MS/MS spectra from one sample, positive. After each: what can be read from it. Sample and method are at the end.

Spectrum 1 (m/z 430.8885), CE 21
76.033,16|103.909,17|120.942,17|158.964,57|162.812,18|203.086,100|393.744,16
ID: Reads as inorganic or metal-containing ion. Estimated probability 0.65. The spectrum may be mixed. Retention time: 1791 s.

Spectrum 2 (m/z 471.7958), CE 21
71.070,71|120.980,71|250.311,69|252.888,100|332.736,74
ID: Reads as inorganic or metal-containing ion. Estimated probability 0.65. Retention time: 1792 s.

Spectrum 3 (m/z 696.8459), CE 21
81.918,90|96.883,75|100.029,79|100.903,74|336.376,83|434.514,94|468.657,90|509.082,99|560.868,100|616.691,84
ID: Reads as inorganic or metal-containing ion. Estimated probability 0.65. Retention time: 1792 s.

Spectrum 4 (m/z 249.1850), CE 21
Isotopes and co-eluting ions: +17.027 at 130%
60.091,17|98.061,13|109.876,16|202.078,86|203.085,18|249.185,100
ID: Ion formula probably C16H25O2+. Much of the strong signal is not assigned to this ion. Retention time: 1797 s.

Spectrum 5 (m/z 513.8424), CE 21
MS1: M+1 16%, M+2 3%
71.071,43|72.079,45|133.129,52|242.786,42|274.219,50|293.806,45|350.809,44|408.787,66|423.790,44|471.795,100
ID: Reads as inorganic or metal-containing ion. Estimated probability 0.65. Retention time: 1798 s.

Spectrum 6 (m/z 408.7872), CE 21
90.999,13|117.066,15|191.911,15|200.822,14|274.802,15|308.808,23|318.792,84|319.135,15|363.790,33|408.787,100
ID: Reads as inorganic or metal-containing ion. Estimated probability 0.65. Retention time: 1798 s.

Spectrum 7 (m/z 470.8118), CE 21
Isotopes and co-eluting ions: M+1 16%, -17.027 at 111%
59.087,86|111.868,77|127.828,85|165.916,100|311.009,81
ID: Reads as inorganic or metal-containing ion. Estimated probability 0.65. Retention time: 1799 s.

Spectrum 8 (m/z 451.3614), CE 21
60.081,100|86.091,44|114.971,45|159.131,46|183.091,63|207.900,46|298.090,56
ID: Ion formula probably C27H48NO4+. What was isolated is the M+1 isotope of that ion. Retention time: 1799 s.

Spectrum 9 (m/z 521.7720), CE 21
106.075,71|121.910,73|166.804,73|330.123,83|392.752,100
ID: Reads as inorganic or metal-containing ion. Estimated probability 0.65. Retention time: 1800 s.

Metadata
Organism or sample type: Homo sapiens; human cytomegalovirus
Acquired on: Thermo Orbitrap Exploris 240
This injection: time: 72 hours post infection; dose: 100 ug/mL; strain: primary human foreskin fibroblasts (HFF); material: cultured primary fibroblast cells; method: positive mode, reversed phase C18; treatment: HCMV infection with phosphonoacetic acid
Data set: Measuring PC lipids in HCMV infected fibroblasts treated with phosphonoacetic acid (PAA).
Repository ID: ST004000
